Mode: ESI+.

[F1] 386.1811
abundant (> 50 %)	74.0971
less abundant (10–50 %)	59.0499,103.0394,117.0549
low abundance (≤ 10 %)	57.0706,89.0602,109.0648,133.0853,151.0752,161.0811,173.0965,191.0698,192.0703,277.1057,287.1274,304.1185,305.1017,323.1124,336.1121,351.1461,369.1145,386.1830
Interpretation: Ion formula probably C18H28NO8+. tR 3.5 min.
Fragment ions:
57.0706: C4H9+
59.0499: C3H7O+
103.0394: C4H7O3+
117.0549: C5H9O3+
386.1830: C18H28NO8+ (precursor)

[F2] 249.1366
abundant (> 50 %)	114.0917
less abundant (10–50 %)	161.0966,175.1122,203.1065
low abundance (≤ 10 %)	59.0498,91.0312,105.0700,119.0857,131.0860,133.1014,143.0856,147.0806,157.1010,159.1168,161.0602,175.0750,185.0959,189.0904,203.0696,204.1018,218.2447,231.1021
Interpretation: Fragments with one fitting formula: 143.0856 C11H11+, 133.1014 C10H13+, 131.0860 C10H11+, 119.0857 C9H11+, 114.0917 C6H12NO+, 105.0700 C8H9+, 59.0498 C3H7O+. tR 3.6 min.

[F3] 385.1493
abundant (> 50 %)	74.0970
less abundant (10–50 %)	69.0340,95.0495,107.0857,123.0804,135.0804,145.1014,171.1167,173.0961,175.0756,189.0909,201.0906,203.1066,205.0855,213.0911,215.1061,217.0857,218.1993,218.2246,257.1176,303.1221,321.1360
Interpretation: Ion formula probably C18H25O9+. tR 3.7 min.

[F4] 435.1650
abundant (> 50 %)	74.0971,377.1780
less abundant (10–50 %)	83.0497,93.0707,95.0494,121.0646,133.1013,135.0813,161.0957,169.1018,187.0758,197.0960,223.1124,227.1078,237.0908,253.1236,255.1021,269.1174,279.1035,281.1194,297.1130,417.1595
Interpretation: Ion formula probably C22H27O9+. tR 3.7 min.
Fragment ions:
83.0497: C5H7O+
93.0707: C7H9+
95.0494: C6H7O+
121.0646: C8H9O+
133.1013: C10H13+
135.0813: C9H11O+
161.0957: C11H13O+
169.1018: C13H13+
187.0758: C12H11O2+
197.0960: C14H13O+
223.1124: C16H15O+
227.1078: C15H15O2+
253.1236: C17H17O2+
255.1021: C16H15O3+
269.1174: C17H17O3+
297.1130: C18H17O4+

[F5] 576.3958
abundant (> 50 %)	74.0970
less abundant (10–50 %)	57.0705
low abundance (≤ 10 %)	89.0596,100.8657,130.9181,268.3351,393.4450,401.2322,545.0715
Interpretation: Fragments with one fitting formula: 89.0596 C4H9O2+, 74.0970 C4H12N+, 57.0705 C4H9+. tR 3.6 min.

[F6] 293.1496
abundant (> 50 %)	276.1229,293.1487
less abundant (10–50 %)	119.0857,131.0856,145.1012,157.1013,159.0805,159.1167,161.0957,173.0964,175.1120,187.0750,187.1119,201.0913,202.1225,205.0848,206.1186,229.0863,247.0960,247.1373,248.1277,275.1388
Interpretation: Mass differences fit NH3 to 276.1229, H2O to 275.1388, CH3NO to 248.1277. Fragments with one fitting formula: 159.0805 C11H11O+, 157.1013 C12H13+, 145.1012 C11H13+, 131.0856 C10H11+, 119.0857 C9H11+. tR 3.6 min.

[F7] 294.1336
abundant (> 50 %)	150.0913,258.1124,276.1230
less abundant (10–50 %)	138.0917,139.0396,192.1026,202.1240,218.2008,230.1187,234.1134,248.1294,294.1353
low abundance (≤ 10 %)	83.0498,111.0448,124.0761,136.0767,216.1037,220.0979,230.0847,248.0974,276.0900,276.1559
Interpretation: Likely formula C15H19NO5 ([M+H]+, ion C15H20NO5+). tR 3.6 min.
Fragment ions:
83.0498: C5H7O+
111.0448: C6H7O2+
124.0761: C7H10NO+
136.0767: C8H10NO+
138.0917: C8H12NO+
139.0396: C7H7O3+
150.0913: C9H12NO+
192.1026: C11H14NO2+
202.1240: C13H16NO+ loss of C2H4O4
220.0979: C12H14NO3+ loss of C3H6O2
230.1187: C14H16NO2+ loss of CH2O2 + H2O
234.1134: C13H16NO3+ loss of C2H4O2
248.1294: C14H18NO3+ loss of CH2O2
276.1230: C15H18NO4+ loss of H2O
294.1353: C15H20NO5+ (precursor)

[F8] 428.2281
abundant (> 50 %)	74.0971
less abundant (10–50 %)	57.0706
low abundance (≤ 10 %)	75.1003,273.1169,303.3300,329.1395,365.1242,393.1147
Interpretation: Formula candidates: C21H34NO8+, score 0.58. Fragments with one fitting formula: 74.0971 C4H12N+, 57.0706 C4H9+. tR 3.7 min.

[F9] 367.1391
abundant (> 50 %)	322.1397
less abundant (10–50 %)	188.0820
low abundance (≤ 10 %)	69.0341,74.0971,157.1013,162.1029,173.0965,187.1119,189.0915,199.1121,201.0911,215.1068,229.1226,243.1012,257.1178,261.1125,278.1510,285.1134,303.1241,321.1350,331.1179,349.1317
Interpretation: Ion formula C18H23O8+; adduct and structure open. A better scan would help confirm this. tR 3.5 min.

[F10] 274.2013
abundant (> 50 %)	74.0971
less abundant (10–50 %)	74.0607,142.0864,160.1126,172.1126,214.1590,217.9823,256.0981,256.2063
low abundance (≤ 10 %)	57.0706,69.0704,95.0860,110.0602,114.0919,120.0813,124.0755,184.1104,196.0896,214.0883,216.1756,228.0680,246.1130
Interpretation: Ion formula probably C14H28NO4+. tR 3.6 min.
Fragment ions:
57.0706: C4H9+
69.0704: C5H9+
74.0607: C3H8NO+
74.0971: C4H12N+
95.0860: C7H11+
110.0602: C6H8NO+
114.0919: C6H12NO+
120.0813: C8H10N+
124.0755: C7H10NO+
142.0864: C7H12NO2+
160.1126: C11H14N+
172.1126: C12H14N+

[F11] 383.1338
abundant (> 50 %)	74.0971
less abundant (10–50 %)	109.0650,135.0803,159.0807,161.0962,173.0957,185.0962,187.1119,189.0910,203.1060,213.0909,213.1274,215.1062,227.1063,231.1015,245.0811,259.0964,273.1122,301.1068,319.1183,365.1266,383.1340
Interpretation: Likely formula C18H22O9 ([M+H]+, ion C18H23O9+). tR 3.7 min.
Fragment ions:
109.0650: C7H9O+
135.0803: C9H11O+
159.0807: C11H11O+
161.0962: C11H13O+
185.0962: C13H13O+
187.1119: C13H15O+
189.0910: C12H13O2+
213.0909: C14H13O2+
213.1274: C15H17O+
231.1015: C14H15O3+
245.0811: C14H13O4+
273.1122: C16H17O4+
319.1183: C17H19O6+ loss of CH2O2 + H2O
383.1340: C18H23O9+ (precursor)

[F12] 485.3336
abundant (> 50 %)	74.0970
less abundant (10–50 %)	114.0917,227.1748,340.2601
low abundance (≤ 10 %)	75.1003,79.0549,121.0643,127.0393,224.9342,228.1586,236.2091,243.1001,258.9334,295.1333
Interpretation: Likely formula C24H44N4O6 ([M+H]+, ion C24H45N4O6+). A better scan would help confirm this. tR 3.7 min.
Fragment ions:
74.0970: C4H12N+
79.0549: C6H7+
114.0917: C6H12NO+
121.0643: C8H9O+
127.0393: C6H7O3+
340.2601: C18H34N3O3+

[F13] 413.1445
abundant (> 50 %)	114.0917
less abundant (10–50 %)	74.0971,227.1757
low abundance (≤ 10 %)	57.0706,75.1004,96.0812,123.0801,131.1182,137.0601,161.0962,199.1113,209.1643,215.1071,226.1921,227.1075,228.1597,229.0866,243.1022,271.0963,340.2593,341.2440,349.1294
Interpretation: Ion formula C19H25O10+; adduct and structure open. A better scan would help confirm this. Much of the strong signal is not assigned to this ion. tR 3.5 min.

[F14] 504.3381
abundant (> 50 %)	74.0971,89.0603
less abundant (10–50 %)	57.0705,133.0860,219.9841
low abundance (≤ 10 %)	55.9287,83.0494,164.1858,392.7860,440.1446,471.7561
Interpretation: Ion formula C22H50NO11+; adduct and structure open. Class: Organooxygen compounds. A better scan would help confirm this. tR 3.4 min.
Fragment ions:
57.0705: C4H9+
83.0494: C5H7O+
89.0603: C4H9O2+
133.0860: C6H13O3+

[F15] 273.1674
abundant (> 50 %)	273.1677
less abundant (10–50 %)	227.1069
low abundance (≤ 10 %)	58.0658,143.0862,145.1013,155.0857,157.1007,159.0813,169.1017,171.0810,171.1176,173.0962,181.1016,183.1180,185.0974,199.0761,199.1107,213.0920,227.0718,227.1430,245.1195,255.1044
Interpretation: Ion formula C12H26NaO5+; adduct and structure open. This ion alone may not settle the call. tR 3.6 min.

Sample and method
Source given for the study: environmental samples
Acquired on: Q Exactive HF
Preparation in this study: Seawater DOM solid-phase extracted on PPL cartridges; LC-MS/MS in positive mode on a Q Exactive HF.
Extract: PPL solid-phase extraction
Setting: incubation experiment E2
Method: LC-MS/MS positive mode, Q Exactive HF
Material: seawater dissolved organic matter
Study: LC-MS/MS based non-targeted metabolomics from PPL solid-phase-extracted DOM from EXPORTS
Tags: DOM, LC-MS/MS
MassIVE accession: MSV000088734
